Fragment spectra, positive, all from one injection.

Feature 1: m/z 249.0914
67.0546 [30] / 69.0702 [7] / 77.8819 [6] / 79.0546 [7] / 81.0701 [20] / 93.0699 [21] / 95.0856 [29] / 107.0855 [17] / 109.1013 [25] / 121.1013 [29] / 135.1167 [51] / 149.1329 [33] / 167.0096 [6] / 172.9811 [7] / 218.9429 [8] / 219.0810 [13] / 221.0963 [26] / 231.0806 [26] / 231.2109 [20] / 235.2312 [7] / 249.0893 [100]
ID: Precursor loses H2O to 231.0806, CO to 221.0963, CH2O to 219.0810. Fragments with one fitting formula: 109.1013 C8H13+, 107.0855 C8H11+, 95.0856 C7H11+, 93.0699 C7H9+, 81.0701 C6H9+, 79.0546 C6H7+, 69.0702 C5H9+, 67.0546 C5H7+. No formula scored well. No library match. Eluted at 204 s.

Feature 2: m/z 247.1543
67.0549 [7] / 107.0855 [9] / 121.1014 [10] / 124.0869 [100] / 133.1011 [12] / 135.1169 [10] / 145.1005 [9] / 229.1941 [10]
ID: Tentative composition C12H23O5+. Another ion of the same compound would help confirm this. Eluted at 212 s.

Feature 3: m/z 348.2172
55.0547 [7] <C4H7+> / 101.0598 [15] <C5H9O2+> / 118.0657 [5] <C8H8N+> / 136.0617 [25] / 161.8074 [6] / 230.1546 [24] <C15H20NO+> / 242.1041 [8] / 248.1654 [10] <C15H22NO2+> / 334.3631 [6] / 344.6643 [5] / 348.2173 [100] <precursor>
ID: Tentative composition C20H30NO4+. This scan alone may not settle the call. (p = 0.87). Eluted at 213 s.
Possible structures for C20H30NO4 [M]+ (probability): O=C(O)CCCCCCCC=Cc1cccc[n+]1CCCCC(=O)O (in silico), p=0.11; O=C(O)CCCCCCCC=Cc1ccc[n+](CCCCC(=O)O)c1 (in silico), p=0.03; other, p=0.86

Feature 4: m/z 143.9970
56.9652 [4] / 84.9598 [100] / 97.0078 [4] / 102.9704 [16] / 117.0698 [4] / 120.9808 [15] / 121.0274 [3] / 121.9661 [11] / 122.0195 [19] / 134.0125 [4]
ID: Reads as inorganic or metal-containing ion. (p = 0.80). Eluted at 214 s.

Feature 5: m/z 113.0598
55.0184 [100] <C3H3O+ (loss of C3H6O)> / 71.9297 [4] / 72.9374 [20] / 90.9478 [13] / 96.0808 [4] / 108.9584 [3] / 113.0597 [14] <precursor>
ID: Ion formula C6H9O2+; adduct and structure open. This scan alone may not settle the call. (p = 0.97). Eluted at 215 s.
Possible structures for C6H10O3 [M+H-H2O]+ (probability): 2-hydroxypropyl prop-2-enoate, C=CC(=O)OCC(C)O, p=0.08; 3-hydroxypropyl prop-2-enoate, C=CC(=O)OCCCO, p=0.03; other, p=0.89

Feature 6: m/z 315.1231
95.0855 [4] / 105.0699 [6] <C8H9+> / 107.0489 [12] <C7H7O+> / 123.0443 [12] <C7H7O2+> / 133.0648 [100] <C9H9O+> / 145.0650 [4] <C10H9O+> / 149.0596 [8] <C9H9O2+> / 165.0547 [6] <C9H9O3+> / 255.0649 [6] <C15H11O4+ (loss of C3H8O)> / 261.0922 [5] / 269.1901 [4] / 279.1008 [11] <C18H15O3+ (loss of 2 H2O)> / 297.0821 [3] / 297.1099 [14] / 315.1250 [5] <precursor>
ID: [M+H]+ of C18H18O5; a weak lead is 6-Hydroxyenterolactone, O=C1OCC(Cc2cccc(O)c2)C1Cc1cc(O)ccc1O or something close to it. Likely class: Furanoid lignans. (p = 0.52). Eluted at 219 s.
Possible structures for C18H18O5 [M+H]+ (probability): 5-Hydroxyenterolactone, O=C1OCC(Cc2cccc(O)c2)C1Cc1cc(O)cc(O)c1, p=0.26; 4'-Hydroxyenterolactone, O=C1OCC(Cc2ccc(O)c(O)c2)C1Cc1cccc(O)c1, p=0.10; 4-Hydroxyenterolactone, O=C1OCC(Cc2cccc(O)c2)C1Cc1ccc(O)c(O)c1, p=0.08; 6'-Hydroxyenterolactone, O=C1OCC(Cc2cc(O)ccc2O)C1Cc1cccc(O)c1, p=0.04; 6-Hydroxyenterolactone, O=C1OCC(Cc2cccc(O)c2)C1Cc1cc(O)ccc1O, p=0.04; other, p=0.48

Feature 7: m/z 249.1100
55.0548 [2] <C4H7+> / 55.9449 [2] / 67.0545 [12] <C5H7+> / 69.0703 [5] <C5H9+> / 79.0544 [5] <C6H7+> / 81.0701 [11] <C6H9+> / 83.0856 [6] <C6H11+> / 85.0648 [2] <C5H9O+> / 88.0450 [2] / 93.0699 [8] <C7H9+> / 95.0855 [21] <C7H11+> / 97.0646 [3] <C6H9O+> / 107.0853 [9] <C8H11+> / 109.1013 [12] <C8H13+> / 121.1012 [17] / 135.1167 [24] <C10H15+> / 149.1332 [12] / 230.9252 [2] / 231.2108 [6] / 247.0853 [2] / 249.1100 [100] <precursor>
ID: C12H18NaO4+; most likely C12H18O4 as [M+Na]+. No structure assigned. (p = 0.89). Eluted at 226 s.

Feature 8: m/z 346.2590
60.0448 [100] <C2H6NO+> / 74.8854 [4] / 160.1330 [11] <C8H18NO2+> / 166.8940 [4] / 173.1174 [13] <C9H17O3+> / 212.7779 [4] / 346.2589 [19] <precursor>
ID: Tentative composition C18H36NO5+. This scan alone may not settle the call. (p = 0.83). Eluted at 230 s.

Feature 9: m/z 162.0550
65.0390 [21] <C5H5+ (loss of C4H3NO2)> / 84.9596 [3] / 92.0495 [10] <C6H6N+ (loss of C3H2O2)> / 93.0335 [17] <C6H5O+ (loss of C3H3NO)> / 106.0649 [9] <C7H8N+ (loss of C2O2)> / 106.0744 [2] / 110.0601 [31] / 111.0441 [16] / 120.0457 [2] / 134.0601 [43] <C8H8NO+ (loss of CO)> / 152.0706 [41] / 162.0549 [100] <precursor>
ID: Tentatively 3-acetamidobenzoic acid, CC(=O)Nc1cccc(C(=O)O)c1 (C9H9NO3, [M+H-H2O]+). (p = 0.68). Eluted at 230 s.
Possible structures for C9H9NO3 [M+H-H2O]+ (probability): 3-acetamidobenzoic acid, CC(=O)Nc1cccc(C(=O)O)c1, p=0.68; other, p=0.32

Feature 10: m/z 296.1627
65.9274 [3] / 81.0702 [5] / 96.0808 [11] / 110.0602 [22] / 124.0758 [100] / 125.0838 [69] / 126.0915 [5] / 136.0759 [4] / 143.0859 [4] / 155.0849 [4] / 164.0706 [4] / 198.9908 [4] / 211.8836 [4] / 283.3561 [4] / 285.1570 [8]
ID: Fragments with one fitting formula: 126.0915 C7H12NO+, 124.0758 C7H10NO+, 110.0602 C6H8NO+, 96.0808 C6H10N+. Candidate ion formulas, none certain: C12H27NO5P+, score 0.23. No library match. Eluted at 233 s.

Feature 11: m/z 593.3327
285.1602 [7] <C17H21N2O2+> / 343.1653 [43] <C19H23N2O4+> / 344.1728 [100] <C19H24N2O4+•> / 345.1728 [9] / 468.2491 [12] <C26H34N3O5+> / 469.2570 [5] / 593.3326 [16] <precursor>
ID: C33H45N4O6+; most likely C33H44N4O6 as [M+H]+. No structure assigned. Likely class: Tetrapyrroles and derivatives. (p = 0.74). Eluted at 233 s.
Possible structures for C33H44N4O6 [M+H]+ (probability): CCC1=C(C)C(Cc2[nH]c(C=C3N=C(CC4NC(=O)C(C)C4CC)C(C)=C3CCC(=O)O)c(CCC(=O)O)c2C)NC1=O (in silico), p=0.16; other, p=0.84

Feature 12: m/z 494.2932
396.3261 [30] <C27H42NO+ (loss of H2O4S)> / 414.3366 [100] <C27H44NO2+ (loss of SO3)> / 494.2933 [15] <precursor>
ID: C27H44NO5S+; most likely C27H43NO5S as [M+H]+. No structure assigned. (p = 0.76). Eluted at 237 s.
Possible structures for C27H43NO5S [M+H]+ (probability): CC1CCC2C(C)C3CCC4C(CC5C4CC(=O)C4CC(OS(=O)(=O)O)CCC45C)C3CN2C1 (in silico), p=0.10; CC1CCC2C(C)C3CCC4C(CC5C4CC(OS(=O)(=O)O)C4CC(=O)CCC45C)C3CN2C1 (in silico), p=0.03; other, p=0.87

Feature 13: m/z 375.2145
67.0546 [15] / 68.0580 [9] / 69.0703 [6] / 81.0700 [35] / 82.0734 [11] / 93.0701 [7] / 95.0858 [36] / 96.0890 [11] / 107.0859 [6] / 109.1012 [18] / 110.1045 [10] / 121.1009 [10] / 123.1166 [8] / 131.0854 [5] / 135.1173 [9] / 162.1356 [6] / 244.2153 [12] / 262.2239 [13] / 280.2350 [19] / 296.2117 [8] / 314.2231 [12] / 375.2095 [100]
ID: Fragments with one fitting formula: 135.1173 C10H15+, 131.0854 C10H11+, 123.1166 C9H15+, 109.1012 C8H13+, 107.0859 C8H11+, 95.0858 C7H11+, 93.0701 C7H9+, 81.0700 C6H9+, 69.0703 C5H9+, 67.0546 C5H7+. No formula scored well. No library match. Eluted at 238 s.

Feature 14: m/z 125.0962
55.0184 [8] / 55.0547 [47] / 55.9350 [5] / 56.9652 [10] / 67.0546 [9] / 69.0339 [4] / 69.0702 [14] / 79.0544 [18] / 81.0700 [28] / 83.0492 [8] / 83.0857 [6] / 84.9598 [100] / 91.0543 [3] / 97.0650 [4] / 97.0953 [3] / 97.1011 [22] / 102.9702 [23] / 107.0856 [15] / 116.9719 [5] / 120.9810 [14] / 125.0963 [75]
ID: C8H13O+; most likely C8H12O as [M+H]+. No structure assigned. Eluted at 249 s.

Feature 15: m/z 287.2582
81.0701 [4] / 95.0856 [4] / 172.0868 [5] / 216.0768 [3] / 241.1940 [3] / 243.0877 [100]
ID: Ion formula C17H35O3+; adduct and structure open. Another ion of the same compound would help confirm this. Some main peaks are unassigned, so the spectrum may be mixed. Eluted at 251 s.

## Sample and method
Source given for the study: environmental samples
Instrument: Q Exactive
Method: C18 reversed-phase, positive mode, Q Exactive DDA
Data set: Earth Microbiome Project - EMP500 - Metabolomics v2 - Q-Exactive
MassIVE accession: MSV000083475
